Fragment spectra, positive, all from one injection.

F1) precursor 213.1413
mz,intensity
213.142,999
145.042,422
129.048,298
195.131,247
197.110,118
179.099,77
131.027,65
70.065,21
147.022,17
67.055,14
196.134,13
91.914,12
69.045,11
Precursor loses H2O to 195.131. Small ions: 70.065 C4H8N+. No confident formula. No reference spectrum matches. It comes off at 3.6 min.

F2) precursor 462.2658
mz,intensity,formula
126.022,999,C2H8NO3S+
337.253,870,C24H33O+
462.266,680,C26H40NO4S+ precursor
209.132,498,C16H17+
319.241,437,C24H31+
227.143,334,C16H19O+
208.064,306,C7H14NO4S+
199.148,212,C15H19+
227.180,190,C17H23+
213.164,182,C16H21+
107.086,167,C8H11+
159.118,163,
119.086,161,C9H11+
185.133,156,C14H17+
171.117,140,C13H15+
157.102,132,C12H13+
241.196,76,C18H25+
105.070,68,C8H9+
109.101,68,C8H13+
121.101,64,C9H13+
338.255,59,
143.086,57,C11H11+
Tentative composition C26H40NO4S+. It comes off at 3.6 min.

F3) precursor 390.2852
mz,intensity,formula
104.070,999,
86.060,213,
390.285,136,C20H40NO6+ precursor
204.159,61,C10H22NO3+
276.180,40,
58.066,26,
Tentative composition C20H40NO6+. This ion alone may not settle the call. It comes off at 3.7 min.

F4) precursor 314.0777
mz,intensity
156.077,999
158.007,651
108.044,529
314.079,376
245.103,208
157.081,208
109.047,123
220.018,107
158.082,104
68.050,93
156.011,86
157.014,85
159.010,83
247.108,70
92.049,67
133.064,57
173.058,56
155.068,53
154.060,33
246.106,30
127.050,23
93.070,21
Small ions: 156.077 C6H10N3O2+, 108.044 C6H6NO+, 92.049 C6H6N+, 68.050 C4H6N+. No confident formula. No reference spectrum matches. It comes off at 3.7 min.

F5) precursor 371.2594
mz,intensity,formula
353.246,999,C24H33O2+ (loss of H2O)
354.255,189,C24H34O2+•
157.101,163,C12H13+
211.147,161,C16H19+
253.283,141,
81.070,140,C6H9+
91.912,128,
95.085,128,C7H11+
99.950,126,
89.885,119,
86.102,118,
Tentative composition C24H35O3+. Likely class: Steroids and steroid derivatives. This scan alone may not settle the call. It comes off at 3.7 min.
Chance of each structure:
- 3-Dehydrocholic acid, CC(CCC(=O)O)C1CCC2C3C(O)CC4CC(=O)CCC4(C)C3CC(O)C12C as [M+H-2H2O]+, p=0.14
- 3-oxochola-4,6-dien-24-oate, CC(CCC(=O)O)C1CCC2C3C=CC4=CC(=O)CCC4(C)C3CCC12C as [M+H]+, p=0.09
- not listed, p=0.77

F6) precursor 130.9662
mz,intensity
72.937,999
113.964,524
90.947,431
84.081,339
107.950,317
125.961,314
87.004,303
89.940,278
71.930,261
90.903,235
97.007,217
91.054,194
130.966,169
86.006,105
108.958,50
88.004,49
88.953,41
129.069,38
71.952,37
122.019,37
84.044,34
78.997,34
Likely inorganic or metal-containing ion. It comes off at 3.7 min.

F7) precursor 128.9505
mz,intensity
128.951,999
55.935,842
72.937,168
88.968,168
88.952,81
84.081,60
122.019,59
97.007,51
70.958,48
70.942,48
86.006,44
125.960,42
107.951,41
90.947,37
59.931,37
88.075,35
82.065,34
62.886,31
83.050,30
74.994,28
Likely inorganic or metal-containing ion. It comes off at 3.7 min.

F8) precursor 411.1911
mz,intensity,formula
177.054,999,C10H9O3+ feruloyl acylium
147.044,375,C9H7O2+ coumaroyl acylium
235.144,289,C13H19N2O2+ from *NCCCCNC(=O)C=Cc1ccc(O)cc1
145.029,209,C9H5O2+
265.153,181,
394.312,39,
393.223,37,
206.060,27,
72.081,26,
Likely COc1cc(C=CC(=O)NCCCCNC(=O)C=Cc2ccc(O)cc2)ccc1O (C23H26N2O5, [M+H]+). Likely class: Cinnamic acids and derivatives. It comes off at 3.7 min.
Chance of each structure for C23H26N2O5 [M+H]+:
- COc1cc(C=CC(=O)NCCCCNC(=O)C=Cc2ccc(O)cc2)ccc1O, p=0.72
- Coumaroyl feruloylputrescine, COc1cc(C=CC(=O)N(CCCCN)C(=O)C=Cc2ccc(O)cc2)ccc1O, p=0.04
- not listed, p=0.24

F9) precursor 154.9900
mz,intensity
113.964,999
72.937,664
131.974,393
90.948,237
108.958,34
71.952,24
Likely inorganic or metal-containing ion. It comes off at 3.7 min.

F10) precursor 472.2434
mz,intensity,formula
180.102,999,C10H14NO2+
347.161,287,C18H23N2O5+
303.170,250,C17H23N2O3+
131.070,151,C6H11O3+
59.050,60,C3H7O+
379.175,41,
194.839,39,
421.469,39,
168.065,38,
124.076,36,
212.189,33,
Tentative composition C25H34N3O6+. This ion alone may not settle the call. It comes off at 3.8 min.

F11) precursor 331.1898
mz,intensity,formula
267.174,999,C19H23O+ (loss of CH2O2 + H2O)
285.183,490,
211.112,467,C15H15O+
331.190,251,C20H27O4+ precursor
209.132,97,C16H17+
95.085,83,C7H11+
197.095,78,C14H13O+
249.163,73,C19H21+ (loss of CH6O4)
268.179,65,
232.840,61,
280.763,60,
85.916,56,
148.818,56,
129.087,55,
[M+H]+ of C20H26O4; a weak lead is 15-Hydroxy-7-oxodehydroabietic acid, CC(C)(O)c1ccc2c(c1)C(=O)CC1C(C)(C(=O)O)CCCC21C or something close to it. Likely class: Prenol lipids. It comes off at 3.8 min.
Chance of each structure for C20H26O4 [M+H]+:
- 15-Hydroxy-7-oxodehydroabietic acid, CC(C)(O)c1ccc2c(c1)C(=O)CC1C(C)(C(=O)O)CCCC21C, p=0.23
- C=C(CO)c1ccc2c(c1)C(O)CC1C(C)(C(=O)O)CCCC21C, p=0.12
- not listed, p=0.65

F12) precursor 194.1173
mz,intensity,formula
194.117,999,C11H16NO2+ precursor
135.044,661,C8H7O2+ (loss of C3H9N)
58.066,246,C3H8N+
71.952,32,
107.049,27,C7H7O+ (loss of C4H9NO)
105.069,23,
138.067,22,
137.096,20,
93.070,18,
111.968,18,
160.132,17,
[M]+ of C11H16NO2; a weak lead is (4-carboxyphenyl)methyl-trimethylazanium, C[N+](C)(C)Cc1ccc(C(=O)O)cc1 or something close to it. It comes off at 3.9 min.
Chance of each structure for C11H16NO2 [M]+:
- (4-carboxyphenyl)methyl-trimethylazanium, C[N+](C)(C)Cc1ccc(C(=O)O)cc1, p=0.50
- (3-carboxyphenyl)methyl-trimethylazanium, C[N+](C)(C)Cc1cccc(C(=O)O)c1, p=0.06
- not listed, p=0.44

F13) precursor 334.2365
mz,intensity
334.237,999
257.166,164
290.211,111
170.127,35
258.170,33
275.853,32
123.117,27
Tentative composition C20H32NO3+. This scan alone may not settle the call. It comes off at 3.9 min.

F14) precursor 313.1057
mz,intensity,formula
253.086,999,C16H13O3+ (loss of C2H4O2)
313.107,669,C18H17O5+ precursor
211.075,155,C14H11O2+
295.098,38,
272.712,30,
269.121,29,
169.220,28,
71.100,26,
Tentative composition C18H17O5+. It comes off at 3.9 min.
Chance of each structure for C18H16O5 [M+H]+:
- Combretastatin D-1, O=C1CCc2ccc(O)c(c2)Oc2ccc(cc2)C2OC2CO1, p=0.26
- O=C1CCc2ccc(O)c(c2)Oc2cccc(c2)C2OC2CO1, p=0.04
- not listed, p=0.70

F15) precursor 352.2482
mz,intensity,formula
352.248,999,C20H34NO4+ precursor
334.237,170,C20H32NO3+ (loss of H2O)
290.212,139,C18H28NO2+ (loss of C2H6O2)
91.912,55,
308.221,45,C18H30NO3+ (loss of C2H4O)
258.846,34,
Tentative composition C20H34NO4+. It comes off at 3.9 min.

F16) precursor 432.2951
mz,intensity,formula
146.081,999,C6H12NO3+
128.070,357,C6H10NO2+
246.169,174,C12H24NO4+
432.289,99,
120.065,52,C4H10NO3+
60.045,47,C2H6NO+
95.085,45,C7H11+
293.210,44,
77.072,41,
90.869,39,
109.962,36,
Tentative composition C22H42NO7+. This scan alone may not settle the call. It comes off at 3.9 min.

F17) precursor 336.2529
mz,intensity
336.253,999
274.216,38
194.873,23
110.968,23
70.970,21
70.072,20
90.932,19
Ion C20H34NO3+, likely [M+H]+ of C20H33NO3; structure open. It comes off at 4.0 min.

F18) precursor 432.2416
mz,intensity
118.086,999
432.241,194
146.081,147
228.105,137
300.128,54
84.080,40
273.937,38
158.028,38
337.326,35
Small ions: 146.081 C6H12NO3+, 118.086 C5H12NO2+. No confident formula. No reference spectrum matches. It comes off at 4.0 min.

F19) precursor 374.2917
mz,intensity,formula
88.076,999,C4H10NO+
188.164,222,C10H22NO2+
374.290,126,C20H40NO5+ precursor
70.065,84,C4H8N+
351.694,44,
224.154,42,
261.051,34,
161.115,32,
Ion C20H40NO5+, likely [M+H]+ of C20H39NO5; structure open. It comes off at 4.0 min.

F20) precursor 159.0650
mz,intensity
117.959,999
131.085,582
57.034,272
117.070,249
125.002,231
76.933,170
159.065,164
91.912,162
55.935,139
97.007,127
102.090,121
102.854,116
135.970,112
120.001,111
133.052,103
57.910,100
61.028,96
Tentative composition C7H11O4+. This scan alone may not settle the call. It comes off at 4.1 min.

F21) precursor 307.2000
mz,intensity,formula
182.117,999,C10H16NO2+
122.096,331,C8H12N+
247.180,136,C15H23N2O+ (loss of C2H4O2)
164.107,100,C10H14NO+
83.086,54,C6H11+
126.091,53,C7H12NO+
183.121,52,
307.197,46,
95.085,35,
55.055,31,
289.181,27,
134.093,27,
217.999,26,
89.980,25,
143.826,24,
119.086,24,
79.055,24,
Tentative composition C17H27N2O3+. It comes off at 4.1 min.

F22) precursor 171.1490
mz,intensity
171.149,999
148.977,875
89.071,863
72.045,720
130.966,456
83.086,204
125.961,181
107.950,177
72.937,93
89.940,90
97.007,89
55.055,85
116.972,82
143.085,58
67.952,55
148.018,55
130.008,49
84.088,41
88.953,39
Tentative composition C9H19N2O+. It comes off at 4.1 min.

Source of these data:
Sample origin: Mus musculus
Mass spectrometer: Q Exactive
Extract: methanol-water (1:1)
Time: surgery
Strain: C57BL/6N
Treatment: MV
Method: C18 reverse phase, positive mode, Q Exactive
Sleep: sleep deprivation
Material: stool
Latitude and longitude as deposited: 42.06 N, 87.67 W
Project: ONR Primary - Stool
Repository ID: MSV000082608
